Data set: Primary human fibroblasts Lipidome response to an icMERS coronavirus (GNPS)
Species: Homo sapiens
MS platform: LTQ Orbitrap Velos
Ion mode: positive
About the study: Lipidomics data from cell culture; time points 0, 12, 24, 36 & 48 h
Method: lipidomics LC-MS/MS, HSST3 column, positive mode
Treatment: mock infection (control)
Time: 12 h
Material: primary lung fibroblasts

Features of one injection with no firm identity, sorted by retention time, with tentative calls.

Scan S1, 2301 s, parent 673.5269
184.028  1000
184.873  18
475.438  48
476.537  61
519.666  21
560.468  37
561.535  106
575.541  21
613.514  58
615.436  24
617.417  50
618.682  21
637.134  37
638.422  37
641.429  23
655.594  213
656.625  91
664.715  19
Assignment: Best ion formula, uncertain: C37H74N2O6P+.
Assigned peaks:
  184.028: C8H9O3P+•

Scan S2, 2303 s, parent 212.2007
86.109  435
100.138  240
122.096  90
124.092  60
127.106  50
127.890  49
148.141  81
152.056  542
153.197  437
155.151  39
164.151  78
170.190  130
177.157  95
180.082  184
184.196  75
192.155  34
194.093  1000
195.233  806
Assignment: Best ion formula, uncertain: C13H26NO+. Some main peaks are unassigned, so the spectrum may be mixed.

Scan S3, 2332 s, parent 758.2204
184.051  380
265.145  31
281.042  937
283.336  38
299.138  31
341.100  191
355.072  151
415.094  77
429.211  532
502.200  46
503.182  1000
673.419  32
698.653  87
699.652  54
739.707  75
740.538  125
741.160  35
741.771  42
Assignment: Reads as siloxane background ion. A better scan would help confirm this.

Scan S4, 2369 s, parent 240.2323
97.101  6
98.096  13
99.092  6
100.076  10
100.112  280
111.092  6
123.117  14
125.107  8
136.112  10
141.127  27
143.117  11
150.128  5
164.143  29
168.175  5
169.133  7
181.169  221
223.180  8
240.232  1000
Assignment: Best ion formula, uncertain: C15H30NO+.
Assigned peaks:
  98.096: C6H12N+
  100.112: C6H14N+
  123.117: C9H15+
  141.127: C9H17O+
  240.232: C15H30NO+ precursor

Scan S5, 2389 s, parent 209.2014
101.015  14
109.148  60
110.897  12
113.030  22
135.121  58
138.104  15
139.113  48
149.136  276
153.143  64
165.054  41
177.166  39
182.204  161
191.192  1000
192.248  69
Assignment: Best ion formula, uncertain: C13H25N2+. A better scan would help confirm this.

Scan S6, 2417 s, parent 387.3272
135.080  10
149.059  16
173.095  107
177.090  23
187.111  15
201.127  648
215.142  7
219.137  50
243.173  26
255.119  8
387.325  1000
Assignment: Best ion formula, uncertain: C26H43O2+.
Assigned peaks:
  173.095: C12H13O+
  201.127: C14H17O+
  219.137: C14H19O2+
  243.173: C17H23O+
  387.325: C26H43O2+ precursor

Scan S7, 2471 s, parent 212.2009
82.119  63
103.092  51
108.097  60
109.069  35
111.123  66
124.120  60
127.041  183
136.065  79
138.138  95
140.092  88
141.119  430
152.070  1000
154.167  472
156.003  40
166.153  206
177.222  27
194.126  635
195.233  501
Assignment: Best ion formula, uncertain: C13H26NO+. Some main peaks are unassigned, so the spectrum may be mixed.

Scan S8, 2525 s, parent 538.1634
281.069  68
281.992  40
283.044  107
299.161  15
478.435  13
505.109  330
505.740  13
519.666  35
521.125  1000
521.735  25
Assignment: Best ion formula, uncertain: C29H29ClNO7+.

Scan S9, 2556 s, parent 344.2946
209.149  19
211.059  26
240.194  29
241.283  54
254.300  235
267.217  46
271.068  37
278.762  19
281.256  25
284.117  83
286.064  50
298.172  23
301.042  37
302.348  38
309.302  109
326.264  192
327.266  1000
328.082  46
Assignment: Best ion formula, uncertain: C23H38NO+.
Assigned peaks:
  327.266: C23H35O+

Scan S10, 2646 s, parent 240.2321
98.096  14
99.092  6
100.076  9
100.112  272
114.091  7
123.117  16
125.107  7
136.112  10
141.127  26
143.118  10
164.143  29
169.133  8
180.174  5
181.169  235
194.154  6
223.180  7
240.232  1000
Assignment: Best ion formula, uncertain: C15H30NO+.
Assigned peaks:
  98.096: C6H12N+
  100.112: C6H14N+
  123.117: C9H15+
  141.127: C9H17O+
  240.232: C15H30NO+ precursor

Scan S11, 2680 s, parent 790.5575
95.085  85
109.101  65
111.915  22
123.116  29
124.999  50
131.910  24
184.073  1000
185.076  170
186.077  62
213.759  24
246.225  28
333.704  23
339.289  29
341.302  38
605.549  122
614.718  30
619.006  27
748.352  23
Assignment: Likely formula C42H80NO10P ([M+H]+, ion C42H81NO10P+). Class: Glycerophospholipids.
Assigned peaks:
  95.085: C7H11+
  109.101: C8H13+
  124.999: C2H6O4P+
  184.073: C5H15NO4P+
  605.549: C39H73O4+

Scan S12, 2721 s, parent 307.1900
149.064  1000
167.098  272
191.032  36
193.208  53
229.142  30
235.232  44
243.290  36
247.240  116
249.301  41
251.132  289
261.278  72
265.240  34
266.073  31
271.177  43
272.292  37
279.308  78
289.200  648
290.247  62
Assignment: The ion is C18H27O4+. A better scan would help confirm this. Some main peaks are unassigned, so the spectrum may be mixed.

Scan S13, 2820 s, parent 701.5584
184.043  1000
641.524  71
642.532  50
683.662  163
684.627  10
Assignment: Candidate ion formulas, none certain: C39H78N2O6P+ (75% of fragment height).

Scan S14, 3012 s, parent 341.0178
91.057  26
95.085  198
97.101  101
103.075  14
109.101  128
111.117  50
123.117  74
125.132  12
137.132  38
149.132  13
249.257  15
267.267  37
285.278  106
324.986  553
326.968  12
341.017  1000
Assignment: Low-mass fragments fit 137.132 C10H17+, 123.117 C9H15+, 111.117 C8H15+, 109.101 C8H13+, 97.101 C7H13+, 95.085 C7H11+.

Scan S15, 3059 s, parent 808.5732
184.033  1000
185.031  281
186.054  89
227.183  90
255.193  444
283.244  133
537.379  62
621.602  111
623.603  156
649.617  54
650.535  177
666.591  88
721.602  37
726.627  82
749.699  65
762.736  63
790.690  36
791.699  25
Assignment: Best ion formula, uncertain: C42H83NO11P+. A better scan would help confirm this.

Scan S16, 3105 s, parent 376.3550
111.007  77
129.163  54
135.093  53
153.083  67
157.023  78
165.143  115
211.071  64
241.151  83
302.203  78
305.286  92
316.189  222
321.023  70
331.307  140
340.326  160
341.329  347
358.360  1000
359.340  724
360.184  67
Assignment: Low-mass fragments fit 129.163 C9H21+, 111.007 C5H3O3+.

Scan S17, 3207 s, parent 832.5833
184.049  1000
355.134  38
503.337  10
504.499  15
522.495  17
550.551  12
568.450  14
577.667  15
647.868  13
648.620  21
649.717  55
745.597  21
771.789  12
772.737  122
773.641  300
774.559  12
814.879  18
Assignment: Best ion formula, uncertain: C48H83NO8P+.

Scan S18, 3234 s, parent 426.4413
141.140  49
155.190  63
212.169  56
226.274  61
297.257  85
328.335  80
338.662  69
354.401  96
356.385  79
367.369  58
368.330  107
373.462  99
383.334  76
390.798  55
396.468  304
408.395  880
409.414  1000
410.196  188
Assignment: Best ion formula, uncertain: C26H56N3O+.

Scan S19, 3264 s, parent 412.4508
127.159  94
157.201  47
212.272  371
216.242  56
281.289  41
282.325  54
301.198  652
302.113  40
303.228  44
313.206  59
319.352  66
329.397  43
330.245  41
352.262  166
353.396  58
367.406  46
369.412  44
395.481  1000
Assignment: Best ion formula, uncertain: C27H58NO+. Some main peaks are unassigned, so the spectrum may be mixed.

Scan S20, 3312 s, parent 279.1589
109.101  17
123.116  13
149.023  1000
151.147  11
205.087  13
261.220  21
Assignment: [M+H]+ of C16H22O4; a weak lead is Dibutyl phthalate, CCCCOC(=O)c1ccccc1C(=O)OCCCC or something close to it. Class: Benzene and substituted derivatives.
Possible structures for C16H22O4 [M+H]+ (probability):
  0.52 Dibutyl phthalate, CCCCOC(=O)c1ccccc1C(=O)OCCCC
  0.07 Diisobutyl phthalate, CC(C)COC(=O)c1ccccc1C(=O)OCC(C)C
  0.05 MEHP, CCCCC(CC)COC(=O)c1ccccc1C(=O)O
  0.36 other
Assigned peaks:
  149.023: C8H5O3+

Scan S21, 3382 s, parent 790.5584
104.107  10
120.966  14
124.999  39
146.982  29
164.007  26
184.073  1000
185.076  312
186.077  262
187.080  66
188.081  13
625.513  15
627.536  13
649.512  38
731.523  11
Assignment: Tentatively the lipid PS 36:1 (C42H80NO10P, [M+H]+). This spectrum alone may not be enough to confirm it.
Assigned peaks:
  184.073: C5H15NO4P+

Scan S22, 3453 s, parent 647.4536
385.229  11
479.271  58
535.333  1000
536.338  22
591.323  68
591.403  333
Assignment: [M+H]+ of C42H63O3P; probably Irgafos 168, CC(C)(C)c1ccc(OP(Oc2ccc(C(C)(C)C)cc2C(C)(C)C)Oc2ccc(C(C)(C)C)cc2C(C)(C)C)c(C(C)(C)C)c1 or a near isomer. Class: Benzene and substituted derivatives.
Possible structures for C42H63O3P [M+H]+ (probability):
  0.41 Irgafos 168, CC(C)(C)c1ccc(OP(Oc2ccc(C(C)(C)C)cc2C(C)(C)C)Oc2ccc(C(C)(C)C)cc2C(C)(C)C)c(C(C)(C)C)c1
  0.59 other
Assigned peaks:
  479.271: C30H40O3P+
  535.333: C34H48O3P+

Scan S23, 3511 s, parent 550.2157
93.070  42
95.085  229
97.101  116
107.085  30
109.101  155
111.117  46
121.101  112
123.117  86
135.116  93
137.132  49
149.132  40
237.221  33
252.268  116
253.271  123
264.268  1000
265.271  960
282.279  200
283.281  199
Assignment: Reads as siloxane background ion. A better scan would help confirm this.

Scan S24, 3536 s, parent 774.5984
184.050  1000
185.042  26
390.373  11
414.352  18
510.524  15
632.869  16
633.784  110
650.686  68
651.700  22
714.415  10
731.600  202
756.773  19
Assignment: Best ion formula, uncertain: C43H85NO8P+.

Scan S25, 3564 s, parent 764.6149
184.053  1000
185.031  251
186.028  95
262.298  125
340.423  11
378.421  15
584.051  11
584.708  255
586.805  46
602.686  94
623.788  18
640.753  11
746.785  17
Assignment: Best ion formula, uncertain: C42H87NO8P+.
Assigned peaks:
  185.031: C7H7NO5+•
